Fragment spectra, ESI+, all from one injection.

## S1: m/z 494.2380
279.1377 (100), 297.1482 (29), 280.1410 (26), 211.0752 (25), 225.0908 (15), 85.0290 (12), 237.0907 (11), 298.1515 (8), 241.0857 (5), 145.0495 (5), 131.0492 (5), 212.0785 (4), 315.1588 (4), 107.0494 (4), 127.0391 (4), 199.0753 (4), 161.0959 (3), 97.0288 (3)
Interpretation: Likely formula C25H32O9 ([M+NH4]+, ion C25H36NO9+). tR 2.4 min.

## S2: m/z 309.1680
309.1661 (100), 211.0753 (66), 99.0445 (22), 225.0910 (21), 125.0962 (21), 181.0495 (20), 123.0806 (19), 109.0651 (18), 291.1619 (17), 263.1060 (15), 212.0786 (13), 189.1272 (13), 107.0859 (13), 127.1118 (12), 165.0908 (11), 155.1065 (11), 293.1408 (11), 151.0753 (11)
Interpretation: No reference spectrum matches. No formula scored well. Fragments with one fitting formula: 127.1118 C8H15O+, 109.0651 C7H9O+, 107.0859 C8H11+, 99.0445 C5H7O2+. tR 2.4 min.

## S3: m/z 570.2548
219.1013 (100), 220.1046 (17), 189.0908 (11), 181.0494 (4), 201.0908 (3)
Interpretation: Tentatively 5'-Methoxyisolariciresinol 3alpha-O-beta-glucopyranoside, COc1cc2c(cc1O)C(c1cc(OC)c(O)c(OC)c1)C(COC1OC(CO)C(O)C(O)C1O)C(CO)C2 or a related isomer (C27H36O12, [M+NH4]+). Likely class: Lignan glycosides. Confidence 0.53. tR 2.4 min.
Structure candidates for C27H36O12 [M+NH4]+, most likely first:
5'-Methoxyisolariciresinol 3alpha-O-beta-glucopyranoside, COc1cc2c(cc1O)C(c1cc(OC)c(O)c(OC)c1)C(COC1OC(CO)C(O)C(O)C1O)C(CO)C2, p=0.18
Lyoniside, COc1cc(C2c3c(cc(OC)c(O)c3OC)CC(CO)C2COC2OCC(O)C(O)C2O)cc(OC)c1O, p=0.13
not listed, p=0.69
Annotated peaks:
181.0494 C9H9O4+
189.0908 C12H13O2+
219.1013 C13H15O3+

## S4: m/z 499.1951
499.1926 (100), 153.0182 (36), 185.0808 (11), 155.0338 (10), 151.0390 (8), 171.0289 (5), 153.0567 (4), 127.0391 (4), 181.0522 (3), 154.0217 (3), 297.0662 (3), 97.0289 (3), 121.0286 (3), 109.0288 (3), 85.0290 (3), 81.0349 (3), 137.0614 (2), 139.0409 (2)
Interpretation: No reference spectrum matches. No formula scored well. Fragments with one fitting formula: 127.0391 C6H7O3+, 109.0288 C6H5O2+, 97.0289 C5H5O2+, 85.0290 C4H5O2+. tR 2.4 min.

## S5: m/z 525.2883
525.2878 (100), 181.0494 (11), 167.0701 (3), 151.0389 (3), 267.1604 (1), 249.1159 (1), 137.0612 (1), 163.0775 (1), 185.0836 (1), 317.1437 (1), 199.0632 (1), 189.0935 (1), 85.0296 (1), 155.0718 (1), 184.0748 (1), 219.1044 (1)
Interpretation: [M+Na]+ of C22H46O12, probably undecaethylene glycol, OCCOCCOCCOCCOCCOCCOCCOCCOCCOCCOCCO. Likely class: Organooxygen compounds. Another ion of the same compound would help confirm this. Confidence 0.90. tR 2.4 min.
Annotated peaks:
151.0389 C8H7O3+
167.0701 C9H11O3+
181.0494 C9H9O4+
267.1604 C15H23O4+
317.1437 C11H25O10+
525.2878 C22H46NaO12+ precursor

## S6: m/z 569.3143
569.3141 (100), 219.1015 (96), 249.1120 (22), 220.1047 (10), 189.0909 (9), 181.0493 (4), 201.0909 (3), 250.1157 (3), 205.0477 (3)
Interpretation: [M+Na]+ of C24H50O13, probably dodecaethylene glycol, OCCOCCOCCOCCOCCOCCOCCOCCOCCOCCOCCOCCO. Likely class: Organooxygen compounds. Another ion of the same compound would help confirm this. Confidence 0.77. tR 2.4 min.
Annotated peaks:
181.0493 C9H9O4+
189.0909 C12H13O2+
219.1015 C13H15O3+
249.1120 C14H17O4+
569.3141 C24H50NaO13+ precursor

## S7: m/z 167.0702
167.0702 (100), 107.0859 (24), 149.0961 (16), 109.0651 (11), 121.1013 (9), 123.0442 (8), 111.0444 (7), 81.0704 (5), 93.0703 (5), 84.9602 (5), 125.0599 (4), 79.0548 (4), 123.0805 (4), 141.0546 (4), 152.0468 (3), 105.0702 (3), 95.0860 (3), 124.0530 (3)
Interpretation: Likely formula C9H10O3 ([M+H]+, ion C9H11O3+). Confidence 0.83. tR 2.4 min.
Annotated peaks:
79.0548 C6H7+ (C3H4O3 lost)
81.0704 C6H9+ (C3H2O3 lost)
93.0703 C7H9+ (C2H2O3 lost)
95.0860 C7H11+ (C2O3 lost)
105.0702 C8H9+ (CH2O3 lost)
109.0651 C7H9O+ (C2H2O2 lost)
111.0444 C6H7O2+ (C3H4O lost)
123.0442 C7H7O2+ (C2H4O lost)
124.0530 C7H8O2+•
125.0599 C7H9O2+ (C2H2O lost)
141.0546 C7H9O3+ (C2H2 lost)
152.0468 C8H8O3+•
167.0702 C9H11O3+ precursor

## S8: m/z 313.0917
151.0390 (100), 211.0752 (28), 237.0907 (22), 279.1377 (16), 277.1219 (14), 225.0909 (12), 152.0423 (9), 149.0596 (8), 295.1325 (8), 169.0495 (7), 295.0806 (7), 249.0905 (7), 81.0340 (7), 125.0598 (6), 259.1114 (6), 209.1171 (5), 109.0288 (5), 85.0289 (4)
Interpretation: Best ion formula, uncertain: C14H17O8+. Confidence 0.88. tR 2.4 min.
Annotated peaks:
81.0340 C5H5O+
85.0289 C4H5O2+
109.0288 C6H5O2+
125.0598 C7H9O2+
149.0596 C9H9O2+
151.0390 C8H7O3+
169.0495 C8H9O4+
295.0806 C14H15O7+ (H2O lost)

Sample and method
Organism listed for the study: Bike
Mass spectrometer: Q Exactive
Preparation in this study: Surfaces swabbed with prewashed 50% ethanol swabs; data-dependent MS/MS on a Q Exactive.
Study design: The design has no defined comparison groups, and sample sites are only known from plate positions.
Run details: extract: 50% ethanol swab; material: swab of bike, helmet or lock surface; setting: bike and helmet surfaces
Study: Wide MS Course Human Habitat Group 1
Accession: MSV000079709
